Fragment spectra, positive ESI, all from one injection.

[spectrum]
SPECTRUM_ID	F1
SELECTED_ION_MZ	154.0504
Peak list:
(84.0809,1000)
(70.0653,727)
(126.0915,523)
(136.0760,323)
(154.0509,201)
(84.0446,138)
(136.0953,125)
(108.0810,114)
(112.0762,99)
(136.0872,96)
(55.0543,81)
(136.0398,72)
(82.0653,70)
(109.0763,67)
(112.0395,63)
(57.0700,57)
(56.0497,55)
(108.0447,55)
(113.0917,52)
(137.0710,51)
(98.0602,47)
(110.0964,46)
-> Ion formula probably C7H8NO3+. A better scan would help confirm this. CE 40.

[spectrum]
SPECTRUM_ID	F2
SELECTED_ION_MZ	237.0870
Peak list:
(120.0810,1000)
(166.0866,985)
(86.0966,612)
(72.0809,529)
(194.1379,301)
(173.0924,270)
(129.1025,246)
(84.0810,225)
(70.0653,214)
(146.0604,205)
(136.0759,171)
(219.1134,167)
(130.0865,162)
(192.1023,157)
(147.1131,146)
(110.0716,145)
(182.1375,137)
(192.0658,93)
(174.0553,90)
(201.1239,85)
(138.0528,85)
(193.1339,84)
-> Assigned ions: 166.0866 C9H12NO2+, 120.0810 C8H10N+, 84.0810 C5H10N+. Ion C11H13N2O4+, likely [M+H]+ of C11H12N2O4; structure open. CE 30.

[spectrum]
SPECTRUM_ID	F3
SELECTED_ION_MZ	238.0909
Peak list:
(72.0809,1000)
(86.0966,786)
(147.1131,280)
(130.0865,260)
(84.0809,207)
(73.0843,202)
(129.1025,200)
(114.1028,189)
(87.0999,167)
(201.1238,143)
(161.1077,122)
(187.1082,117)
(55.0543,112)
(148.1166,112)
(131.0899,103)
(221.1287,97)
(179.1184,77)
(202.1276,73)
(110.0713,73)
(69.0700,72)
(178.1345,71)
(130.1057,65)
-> Low-mass fragments fit 130.0865 C6H12NO2+, 86.0966 C5H12N+, 72.0809 C4H10N+. Commonly read as 86.0966 (leucine or isoleucine immonium), though other structures fit. CE 30.

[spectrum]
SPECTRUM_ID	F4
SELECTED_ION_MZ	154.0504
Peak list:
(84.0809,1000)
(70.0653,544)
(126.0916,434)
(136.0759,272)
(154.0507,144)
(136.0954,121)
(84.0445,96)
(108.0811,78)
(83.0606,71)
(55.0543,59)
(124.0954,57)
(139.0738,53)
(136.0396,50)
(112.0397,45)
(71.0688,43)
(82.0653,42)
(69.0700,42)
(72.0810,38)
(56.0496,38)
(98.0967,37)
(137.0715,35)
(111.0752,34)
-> Ion formula probably C7H8NO3+. A better scan would help confirm this. CE 40.

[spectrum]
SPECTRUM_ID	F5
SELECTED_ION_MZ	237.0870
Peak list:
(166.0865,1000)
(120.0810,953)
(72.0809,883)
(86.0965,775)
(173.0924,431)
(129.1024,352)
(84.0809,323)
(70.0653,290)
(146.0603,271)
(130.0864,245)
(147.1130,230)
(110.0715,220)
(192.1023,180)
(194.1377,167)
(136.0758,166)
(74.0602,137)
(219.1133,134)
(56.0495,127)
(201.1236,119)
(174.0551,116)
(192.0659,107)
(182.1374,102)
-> Losses from the precursor: CH3NO to 192.0659. Assigned ions: 166.0865 C9H12NO2+, 120.0810 C8H10N+, 84.0809 C5H10N+, 70.0653 C4H8N+. Ion formula probably C11H13N2O4+. CE 30.

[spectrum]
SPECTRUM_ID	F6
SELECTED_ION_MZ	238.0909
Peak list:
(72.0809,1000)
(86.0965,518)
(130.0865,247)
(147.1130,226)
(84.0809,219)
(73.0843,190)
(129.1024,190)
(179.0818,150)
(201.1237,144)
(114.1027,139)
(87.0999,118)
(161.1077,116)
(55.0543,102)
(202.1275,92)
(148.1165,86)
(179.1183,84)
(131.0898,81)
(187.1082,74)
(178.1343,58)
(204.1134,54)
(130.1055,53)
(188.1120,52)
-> Ion formula probably C11H13N2O4+. The selected precursor is its M+1 isotope peak. CE 30.

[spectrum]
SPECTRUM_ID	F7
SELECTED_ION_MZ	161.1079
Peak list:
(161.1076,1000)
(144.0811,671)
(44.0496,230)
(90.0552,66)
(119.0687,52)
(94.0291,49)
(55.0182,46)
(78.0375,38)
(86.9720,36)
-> Losses from the precursor: NH3 to 144.0811. [M+H]+ of C10H12N2; best candidate, uncertain: Tryptamine, NCCc1c[nH]c2ccccc12. A better scan would help confirm this. Estimated probability 0.64. CE 20.
Candidates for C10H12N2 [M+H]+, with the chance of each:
Tryptamine, NCCc1c[nH]c2ccccc12: 0.64
not listed: 0.36

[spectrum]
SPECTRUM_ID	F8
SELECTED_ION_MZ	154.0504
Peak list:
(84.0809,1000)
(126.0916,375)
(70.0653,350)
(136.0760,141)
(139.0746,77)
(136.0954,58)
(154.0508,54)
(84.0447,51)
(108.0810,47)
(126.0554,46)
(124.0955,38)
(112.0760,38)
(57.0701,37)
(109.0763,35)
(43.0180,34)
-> Ion formula probably C7H8NO3+. A better scan would help confirm this. CE 40.

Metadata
Organism: Bacteroides uniformis
Acquired on: Thermo Orbitrap Exploris 480
This injection: strain: strain G3; material: culture supernatant; medium: tryptic soy broth; sample source: Human gut bacteria; condition: Control; chromatography: Reversed phase; CORTECS UPLC T3 (50 x 2.1mm, 1.6um)
Title: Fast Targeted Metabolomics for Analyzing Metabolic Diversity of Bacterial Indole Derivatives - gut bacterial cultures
